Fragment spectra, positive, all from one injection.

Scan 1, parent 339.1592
203.0343, 100 "C11H7O4+"; 204.0376, 17; 81.0700, 15 "C6H9+"; 90.9767, 6; 95.0855, 4 "C7H11+"; 67.0546, 4 "C5H7+"; 69.0702, 4 "C5H9+"; 121.1013, 3; 83.0856, 3; 97.1012, 2
Interpretation: Tentatively Bergamottin, CC(C)=CCCC(C)=CCOc1c2ccoc2cc2oc(=O)ccc12 (C21H22O4, [M+H]+). (p = 0.69). tR 6.2 min.
Possible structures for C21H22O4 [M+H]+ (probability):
- 0.69 Bergamottin, CC(C)=CCCC(C)=CCOc1c2ccoc2cc2oc(=O)ccc12
- 0.31 not listed

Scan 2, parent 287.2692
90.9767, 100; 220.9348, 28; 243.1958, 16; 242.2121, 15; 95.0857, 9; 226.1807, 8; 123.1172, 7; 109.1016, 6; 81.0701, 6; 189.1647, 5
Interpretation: Mass differences fit C2H7N to 242.2121. Small ions: 95.0857 C7H11+, 81.0701 C6H9+. tR 4.2 min.

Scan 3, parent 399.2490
147.1171, 100 "C11H15+"; 193.1228, 66 "C12H17O2+"; 322.2015, 40 "C18H28NO4+ loss of C2H7NO2"; 165.1275, 39 "C11H17O+"; 153.1276, 22 "C10H17O+"; 148.1204, 17; 121.1015, 15 "C9H13+"; 105.0701, 13 "C8H9+"; 175.1121, 12 "C12H15O+"; 119.0858, 10 "C9H11+"
Interpretation: Ion formula probably C20H35N2O6+. This ion alone may not settle the call. (p = 0.85). tR 3.3 min.

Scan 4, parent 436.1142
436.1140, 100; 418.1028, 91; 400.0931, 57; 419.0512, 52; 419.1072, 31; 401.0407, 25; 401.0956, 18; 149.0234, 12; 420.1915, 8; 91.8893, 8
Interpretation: Mass differences fit 2 H2O to 400.0931. tR 3.1 min.

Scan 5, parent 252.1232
252.1230, 100 "C13H18NO4+ precursor"; 136.0397, 75 "C7H6NO2+"; 234.1125, 69 "C13H16NO3+ loss of H2O"; 71.0858, 18 "C5H11+"; 99.0805, 16 "C6H11O+"; 123.0807, 10 "C8H11O+"; 236.1618, 9; 235.1167, 8; 137.0431, 8; 95.0856, 7 "C7H11+"
Interpretation: Likely formula C13H17NO4 ([M+H]+, ion C13H18NO4+). (p = 0.93). tR 3.9 min.
Possible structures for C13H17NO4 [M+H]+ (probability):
- 0.18 2-hydroxy-5-(3-methylpentanoylamino)benzoic acid, CCC(C)CC(=O)Nc1ccc(O)c(C(=O)O)c1
- 0.14 5-(hexanoylamino)-2-hydroxybenzoic acid, CCCCCC(=O)Nc1ccc(O)c(C(=O)O)c1
- 0.68 not listed

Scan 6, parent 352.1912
352.1907, 100 "C22H26NO3+ precursor"; 334.1800, 34 "C22H24NO2+ loss of H2O"; 188.0711, 21 "C11H10NO2+"; 335.1837, 11; 159.0917, 9; 205.0975, 5; 307.1447, 4; 146.0604, 4 "C9H8NO+"; 124.0762, 3 "C7H10NO+"; 91.8885, 3
Interpretation: Ion formula probably C22H26NO3+. (p = 0.61). tR 3.6 min.

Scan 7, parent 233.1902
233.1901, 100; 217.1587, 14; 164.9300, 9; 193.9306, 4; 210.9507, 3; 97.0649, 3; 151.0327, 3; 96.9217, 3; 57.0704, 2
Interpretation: Ion formula probably C16H25O+. tR 4.1 min.

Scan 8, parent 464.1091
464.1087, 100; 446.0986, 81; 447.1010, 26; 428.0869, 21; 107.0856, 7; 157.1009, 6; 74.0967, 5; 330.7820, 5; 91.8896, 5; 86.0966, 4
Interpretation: Mass differences fit H2O to 446.0986. Small ions: 157.1009 C12H13+, 107.0856 C8H11+, 86.0966 C5H12N+, 74.0967 C4H12N+. tR 3.3 min.

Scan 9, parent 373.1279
355.1176, 100 "C20H19O6+ loss of H2O"; 313.1069, 71 "C18H17O5+ loss of C2H4O2"; 356.1210, 29; 170.0602, 27; 314.1106, 24; 271.0969, 16 "C16H15O4+"; 90.9766, 13; 281.0808, 13 "C17H13O4+ loss of C3H8O3"; 354.1711, 10; 285.1111, 10
Interpretation: Ion formula probably C20H21O7+. (p = 0.83). tR 3.3 min.

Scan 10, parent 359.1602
271.1441, 100 "C16H19N2O2+ loss of C3H4O3"; 299.1389, 43 "C17H19N2O3+ loss of C2H4O2"; 229.1340, 39 "C14H17N2O+"; 341.1494, 35 "C19H21N2O4+ loss of H2O"; 300.1429, 15; 205.0499, 15 "C11H9O4+"; 163.0392, 14 "C9H7O3+"; 272.1479, 10; 206.0534, 9; 95.0856, 9 "C7H11+"
Interpretation: Ion formula probably C19H23N2O5+. (p = 0.72). tR 4.1 min.

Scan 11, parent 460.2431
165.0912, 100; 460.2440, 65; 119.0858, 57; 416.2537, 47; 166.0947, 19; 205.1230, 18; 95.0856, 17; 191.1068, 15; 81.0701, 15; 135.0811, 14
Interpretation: Mass differences fit CO2 to 416.2537. Small ions: 135.0811 C9H11O+, 119.0858 C9H11+, 95.0856 C7H11+, 81.0701 C6H9+. tR 6.6 min.

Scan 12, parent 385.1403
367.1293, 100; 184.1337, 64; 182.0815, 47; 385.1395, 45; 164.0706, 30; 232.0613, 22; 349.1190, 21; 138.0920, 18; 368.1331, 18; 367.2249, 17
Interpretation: Ranked ion formulas (unconfirmed): C20H21N2O6+ (score 0.50, explains 73%). Mass differences fit H2O to 367.1293, 2 H2O to 349.1190. Small ions: 138.0920 C8H12NO+. tR 3.1 min.

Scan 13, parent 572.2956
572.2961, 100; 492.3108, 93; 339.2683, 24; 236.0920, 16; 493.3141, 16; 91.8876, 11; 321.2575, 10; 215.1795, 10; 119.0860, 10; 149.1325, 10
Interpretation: Ranked ion formulas (unconfirmed): C26H48NNaO9P+ (score 0.50, explains 79%). If right, neutral C26H48NO9P, [M+Na]+. Assuming C26H48NNaO9P+: main product ions: 492.3108 C24H47NO7P+, 339.2683 C24H35O+, 321.2575 C24H33+, 236.0920 C12H14NO4+, 215.1795 C16H23+, 149.1325 C11H17+, 119.0860 C9H11+. tR 5.1 min.

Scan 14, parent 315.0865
315.0863, 100 "C17H15O6+ precursor"; 282.0522, 17 "C16H10O5+•"; 300.0629, 12 "C16H12O6+•"; 254.0570, 5 "C15H10O4+•"; 89.1074, 3; 283.0555, 3; 91.8888, 3; 64.9777, 3; 88.0760, 2; 123.0807, 2
Interpretation: Likely formula C17H14O6 ([M+H]+, ion C17H15O6+). (p = 0.81). tR 4.2 min.

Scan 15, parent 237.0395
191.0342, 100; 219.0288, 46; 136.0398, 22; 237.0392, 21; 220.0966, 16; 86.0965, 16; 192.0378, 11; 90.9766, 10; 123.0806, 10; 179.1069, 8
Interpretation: Mass differences fit H2O to 219.0288, CH2O2 to 191.0342. tR 3.3 min.

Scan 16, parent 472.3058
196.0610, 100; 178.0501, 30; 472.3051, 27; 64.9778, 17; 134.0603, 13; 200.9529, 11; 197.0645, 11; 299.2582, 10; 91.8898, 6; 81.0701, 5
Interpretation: Ranked ion formulas (unconfirmed): C28H42NO5+ (score 0.57, explains 55%). Assuming C28H42NO5+: assigned ions: 299.2582 C18H35O3+, 196.0610 C9H10NO4+, 178.0501 C9H8NO3+, 134.0603 C8H8NO+, 81.0701 C6H9+. tR 5.4 min.

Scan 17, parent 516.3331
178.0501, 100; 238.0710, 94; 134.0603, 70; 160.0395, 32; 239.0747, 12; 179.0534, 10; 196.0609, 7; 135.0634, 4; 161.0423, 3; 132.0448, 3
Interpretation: Ranked ion formulas (unconfirmed): C25H51NNaO6S+ (score 0.10, explains 79%). tR 6.8 min.

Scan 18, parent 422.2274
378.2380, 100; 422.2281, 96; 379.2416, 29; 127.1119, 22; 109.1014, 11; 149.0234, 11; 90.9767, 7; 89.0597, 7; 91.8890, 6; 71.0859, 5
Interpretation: Mass differences fit CO2 to 378.2380. Small ions: 127.1119 C8H15O+, 109.1014 C8H13+, 89.0597 C4H9O2+, 71.0859 C5H11+. tR 6.6 min.

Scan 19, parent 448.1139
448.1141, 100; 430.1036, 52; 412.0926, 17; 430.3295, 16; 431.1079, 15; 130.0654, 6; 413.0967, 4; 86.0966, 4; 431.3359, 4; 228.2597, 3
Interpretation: Mass differences fit H2O to 430.1036, 2 H2O to 412.0926. Small ions: 130.0654 C9H8N+, 86.0966 C5H12N+. tR 3.2 min.
